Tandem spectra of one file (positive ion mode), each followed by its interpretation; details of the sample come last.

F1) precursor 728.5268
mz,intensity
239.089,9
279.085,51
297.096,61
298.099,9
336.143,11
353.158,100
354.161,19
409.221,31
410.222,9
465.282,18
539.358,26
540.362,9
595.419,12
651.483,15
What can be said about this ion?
Tentative formulas, best first: C40H75NO8P+ (score 0.12, explains 100%). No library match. Retention time: 16.1 min.

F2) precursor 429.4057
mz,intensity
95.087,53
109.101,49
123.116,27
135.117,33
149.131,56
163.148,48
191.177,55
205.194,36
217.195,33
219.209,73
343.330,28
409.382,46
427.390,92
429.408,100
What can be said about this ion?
Fragments: 219.209 C16H27+, 191.177 C14H23+, 149.131 C11H17+, 95.087 C7H11+. Ion C30H53O+, likely [M+H]+ of C30H52O; structure open. Retention time: 16.2 min.
Possible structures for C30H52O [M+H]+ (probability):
Diplopterol, CC(C)(O)C1CCC2(C)C1CCC1(C)C2CCC2C3(C)CCCC(C)(C)C3CCC21C (5%)
Epifriedelanol, CC1C(O)CCC2C1(C)CCC1C2(C)CCC2(C)C3CC(C)(C)CCC3(C)CCC12C (5%)
CC1CCC2(C)CCC3(C)C(CCC4C5(C)C(O)CCC(C)(C)C5CCC43C)C2C1C (4%)
moretan-29-ol, CC(CO)C1CCC2(C)C1CCC1(C)C2CCC2C3(C)CCCC(C)(C)C3CCC21C (4%)
Tetrahymanol, CC1(C)CCCC2(C)C1CCC1(C)C2CCC2C3(C)CCC(O)C(C)(C)C3CCC21C (3%)
other (79%)

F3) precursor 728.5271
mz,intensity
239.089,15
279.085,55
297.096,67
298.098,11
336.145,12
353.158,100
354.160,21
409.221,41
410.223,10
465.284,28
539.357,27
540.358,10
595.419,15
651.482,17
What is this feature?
Tentative formulas, best first: C40H75NO8P+ (score 0.11, explains 100%). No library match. Retention time: 16.1 min.

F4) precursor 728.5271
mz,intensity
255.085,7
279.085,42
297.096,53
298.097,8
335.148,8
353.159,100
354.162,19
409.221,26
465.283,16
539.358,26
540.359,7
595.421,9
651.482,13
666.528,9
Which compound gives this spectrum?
Tentative formulas, best first: C40H75NO8P+ (score 0.12, explains 100%). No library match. Retention time: 16.1 min.

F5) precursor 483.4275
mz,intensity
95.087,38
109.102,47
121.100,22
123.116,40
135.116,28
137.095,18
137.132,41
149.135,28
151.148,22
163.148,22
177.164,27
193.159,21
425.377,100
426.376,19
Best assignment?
Ion formula probably C32H55N2O+. This ion alone may not settle the call. Retention time: 16.2 min.

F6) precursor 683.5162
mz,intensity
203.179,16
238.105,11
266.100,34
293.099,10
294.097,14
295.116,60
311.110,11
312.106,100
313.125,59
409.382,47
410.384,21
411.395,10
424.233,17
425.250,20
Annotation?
Ion formula probably C38H71N2O8+. This ion alone may not settle the call. Retention time: 16.1 min.

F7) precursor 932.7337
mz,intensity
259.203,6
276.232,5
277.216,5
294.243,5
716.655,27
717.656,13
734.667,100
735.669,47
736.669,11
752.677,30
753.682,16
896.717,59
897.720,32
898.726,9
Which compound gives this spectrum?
Precursor loses 2 H2O to 896.717, C6H12O6 to 752.677. No confident formula. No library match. Retention time: 16.1 min.

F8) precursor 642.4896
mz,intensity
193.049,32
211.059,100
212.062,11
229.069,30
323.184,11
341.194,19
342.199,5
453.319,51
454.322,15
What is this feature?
Peaks explained: 453.319 C26H45O6+, 211.059 C10H11O5+, 193.049 C10H9O4+. Ion C36H68NO8+, likely [M+NH4]+ of C36H64O8; structure open. Retention time: 16.1 min.

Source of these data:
Source given for the study: eudicotyledons
Mass spectrometer: Maxis II q-TOF
Preparation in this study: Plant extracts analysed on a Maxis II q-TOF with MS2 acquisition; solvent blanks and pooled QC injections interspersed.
Study: Various plant parts
Keywords: Euphorbia, LC-MS
